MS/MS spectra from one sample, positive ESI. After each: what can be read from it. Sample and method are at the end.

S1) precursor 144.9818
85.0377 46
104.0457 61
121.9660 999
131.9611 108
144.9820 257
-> Likely inorganic or metal-containing ion. Confidence 0.80. Retention time: 9.3 min.

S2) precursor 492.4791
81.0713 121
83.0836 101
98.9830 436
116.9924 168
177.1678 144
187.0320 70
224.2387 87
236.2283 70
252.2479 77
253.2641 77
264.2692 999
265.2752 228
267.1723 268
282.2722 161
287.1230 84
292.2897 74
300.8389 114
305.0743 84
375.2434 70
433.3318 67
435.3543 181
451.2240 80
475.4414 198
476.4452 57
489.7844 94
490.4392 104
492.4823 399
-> Tentative composition C32H62NO2+. Retention time: 9.3 min.

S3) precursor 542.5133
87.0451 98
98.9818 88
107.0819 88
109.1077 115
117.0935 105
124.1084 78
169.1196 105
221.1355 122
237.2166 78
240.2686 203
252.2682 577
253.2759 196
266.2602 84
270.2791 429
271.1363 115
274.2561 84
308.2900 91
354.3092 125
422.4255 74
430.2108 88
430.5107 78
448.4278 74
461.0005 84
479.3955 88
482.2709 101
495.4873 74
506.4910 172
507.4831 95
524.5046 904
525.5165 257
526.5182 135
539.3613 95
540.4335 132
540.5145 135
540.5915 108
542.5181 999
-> Mass differences fit 2 H2O to 506.4910. Ranked ion formulas (unconfirmed): C33H68NO4+ 0.93. If right, neutral C33H67NO4, [M+H]+. Assuming C33H68NO4+: fragments: 524.5046 C33H66NO3+, 506.4910 C33H64NO2+, 270.2791 C17H36NO+, 252.2682 C17H34N+, 240.2686 C16H34N+. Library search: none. Retention time: 9.4 min.

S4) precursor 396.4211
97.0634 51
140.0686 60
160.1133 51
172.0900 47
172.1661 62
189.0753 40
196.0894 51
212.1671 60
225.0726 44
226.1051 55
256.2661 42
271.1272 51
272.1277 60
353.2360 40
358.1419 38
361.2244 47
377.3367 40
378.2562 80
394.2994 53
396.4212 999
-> Tentative composition C26H54NO+. A better scan would help confirm this. Retention time: 9.4 min.

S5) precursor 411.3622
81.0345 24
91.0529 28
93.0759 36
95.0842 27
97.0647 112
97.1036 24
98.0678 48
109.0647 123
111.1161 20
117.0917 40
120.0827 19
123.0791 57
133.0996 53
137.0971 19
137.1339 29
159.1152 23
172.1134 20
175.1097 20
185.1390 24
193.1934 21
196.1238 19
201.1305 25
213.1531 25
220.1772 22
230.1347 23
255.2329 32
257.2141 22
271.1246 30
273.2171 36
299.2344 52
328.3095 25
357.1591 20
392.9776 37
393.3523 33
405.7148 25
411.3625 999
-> Mass differences fit H2O to 393.3523. By mass alone: 117.0917 C6H13O2+, 111.1161 C8H15+. No confident formula. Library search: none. Retention time: 9.4 min.

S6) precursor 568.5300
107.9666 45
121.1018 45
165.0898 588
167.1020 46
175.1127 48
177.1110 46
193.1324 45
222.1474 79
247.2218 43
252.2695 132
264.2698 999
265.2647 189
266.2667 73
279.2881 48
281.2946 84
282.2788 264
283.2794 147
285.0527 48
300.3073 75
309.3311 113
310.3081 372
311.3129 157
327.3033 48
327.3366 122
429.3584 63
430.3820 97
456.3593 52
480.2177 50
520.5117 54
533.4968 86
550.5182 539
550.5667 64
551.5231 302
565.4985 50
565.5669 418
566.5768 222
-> Ion formula C35H70NO4+; adduct and structure open. Retention time: 9.4 min.

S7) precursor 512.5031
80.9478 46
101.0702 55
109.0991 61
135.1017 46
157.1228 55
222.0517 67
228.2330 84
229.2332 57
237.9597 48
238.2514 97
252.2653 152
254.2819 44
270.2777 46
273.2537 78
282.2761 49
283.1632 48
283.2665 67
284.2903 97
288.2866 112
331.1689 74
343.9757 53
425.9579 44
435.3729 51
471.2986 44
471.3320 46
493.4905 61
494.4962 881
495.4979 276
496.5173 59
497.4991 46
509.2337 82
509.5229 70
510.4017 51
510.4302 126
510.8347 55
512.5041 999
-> Ion formula C32H66NO3+; adduct and structure open. A better scan would help confirm this. Retention time: 9.5 min.

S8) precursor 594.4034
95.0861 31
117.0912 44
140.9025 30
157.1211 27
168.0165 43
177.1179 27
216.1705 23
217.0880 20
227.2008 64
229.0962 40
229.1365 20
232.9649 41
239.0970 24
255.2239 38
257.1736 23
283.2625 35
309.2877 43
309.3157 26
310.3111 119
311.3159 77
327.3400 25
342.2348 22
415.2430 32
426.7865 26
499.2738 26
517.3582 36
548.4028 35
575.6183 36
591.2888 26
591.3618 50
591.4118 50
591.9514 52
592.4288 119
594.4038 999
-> By mass alone: 117.0912 C6H13O2+, 95.0861 C7H11+. No confident formula. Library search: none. Retention time: 9.5 min.

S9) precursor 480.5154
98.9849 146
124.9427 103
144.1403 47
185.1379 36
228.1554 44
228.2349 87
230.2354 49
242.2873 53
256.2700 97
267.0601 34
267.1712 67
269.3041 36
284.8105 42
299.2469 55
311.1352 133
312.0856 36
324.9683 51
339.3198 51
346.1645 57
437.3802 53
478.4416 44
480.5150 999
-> Tentative composition C32H66NO+. A better scan would help confirm this. Retention time: 9.5 min.

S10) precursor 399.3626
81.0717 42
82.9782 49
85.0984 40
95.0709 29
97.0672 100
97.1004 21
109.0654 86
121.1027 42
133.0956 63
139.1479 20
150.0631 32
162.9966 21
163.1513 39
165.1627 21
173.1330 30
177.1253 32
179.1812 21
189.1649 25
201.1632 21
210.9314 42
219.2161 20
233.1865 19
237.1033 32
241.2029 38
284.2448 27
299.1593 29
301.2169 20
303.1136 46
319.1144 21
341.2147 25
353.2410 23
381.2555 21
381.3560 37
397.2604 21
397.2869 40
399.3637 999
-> Tentative composition C28H47O+. Retention time: 9.6 min.

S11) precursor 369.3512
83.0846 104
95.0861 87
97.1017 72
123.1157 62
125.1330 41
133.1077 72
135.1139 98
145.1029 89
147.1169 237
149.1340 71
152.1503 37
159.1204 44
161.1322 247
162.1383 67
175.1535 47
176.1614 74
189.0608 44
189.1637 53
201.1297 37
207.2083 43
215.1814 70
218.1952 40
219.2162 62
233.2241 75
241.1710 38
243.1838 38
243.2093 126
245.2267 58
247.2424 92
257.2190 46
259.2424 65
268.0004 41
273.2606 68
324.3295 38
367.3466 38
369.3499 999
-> Ion formula C27H45+; adduct and structure open. Retention time: 9.6 min.

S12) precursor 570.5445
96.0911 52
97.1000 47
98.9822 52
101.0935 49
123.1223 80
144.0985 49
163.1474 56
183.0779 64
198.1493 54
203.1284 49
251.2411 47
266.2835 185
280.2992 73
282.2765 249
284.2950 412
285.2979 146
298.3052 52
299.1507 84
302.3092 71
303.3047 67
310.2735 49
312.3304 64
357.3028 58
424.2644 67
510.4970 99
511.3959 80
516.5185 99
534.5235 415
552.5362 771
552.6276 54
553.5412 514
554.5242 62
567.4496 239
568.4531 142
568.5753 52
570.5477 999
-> Ion C35H72NO4+, likely [M+H]+ of C35H71NO4; structure open. Confidence 0.81. Retention time: 9.6 min.
Peak formulas, by exact mass: 570.5477: C35H72NO4+ (precursor) | 552.5362: C35H70NO3+ | 534.5235: C35H68NO2+ | 310.2735: C19H36NO2+ | 303.3047: C22H39+ | 284.2950: C18H38NO+ | 280.2992: C19H38N+ | 266.2835: C18H36N+ | 203.1284: C10H19O4+ | 198.1493: C11H20NO2+ | 163.1474: C12H19+ | 97.1000: C7H13+

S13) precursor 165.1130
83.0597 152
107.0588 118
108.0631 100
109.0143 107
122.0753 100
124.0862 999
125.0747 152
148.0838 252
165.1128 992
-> Ion formula C8H13N4+; adduct and structure open. A better scan would help confirm this. Confidence 0.93. Retention time: 9.6 min.
Peak formulas, by exact mass: 165.1128: C8H13N4+ (precursor) | 124.0862: C6H10N3+ | 83.0597: C4H7N2+

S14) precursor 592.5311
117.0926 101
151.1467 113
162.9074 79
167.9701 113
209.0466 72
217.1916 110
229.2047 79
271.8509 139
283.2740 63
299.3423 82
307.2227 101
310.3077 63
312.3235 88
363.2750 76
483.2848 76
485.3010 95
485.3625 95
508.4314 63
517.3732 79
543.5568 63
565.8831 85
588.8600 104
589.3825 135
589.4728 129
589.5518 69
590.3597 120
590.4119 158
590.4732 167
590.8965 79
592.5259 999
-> Tentative composition C37H70NO4+. A better scan would help confirm this. Retention time: 9.7 min.

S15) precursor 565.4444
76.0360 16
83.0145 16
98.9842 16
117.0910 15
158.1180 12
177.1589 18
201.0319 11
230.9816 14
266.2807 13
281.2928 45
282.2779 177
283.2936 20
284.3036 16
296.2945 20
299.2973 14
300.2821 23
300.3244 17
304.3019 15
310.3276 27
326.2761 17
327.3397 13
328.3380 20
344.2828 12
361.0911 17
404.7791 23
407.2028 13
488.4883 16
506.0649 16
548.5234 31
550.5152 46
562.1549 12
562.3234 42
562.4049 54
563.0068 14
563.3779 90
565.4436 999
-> Tentative composition C32H62NaO6+. This ion alone may not settle the call. Retention time: 9.7 min.

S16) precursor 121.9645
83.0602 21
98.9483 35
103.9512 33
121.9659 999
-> Likely inorganic or metal-containing ion. A better scan would help confirm this. Confidence 0.72. Retention time: 9.8 min.

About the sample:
Species: Homo sapiens
Mass spectrometer: maXis
Study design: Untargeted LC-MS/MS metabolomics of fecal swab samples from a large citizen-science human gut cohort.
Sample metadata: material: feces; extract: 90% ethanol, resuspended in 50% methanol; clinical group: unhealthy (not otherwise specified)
Data set: AmericanGut3K dataset
Repository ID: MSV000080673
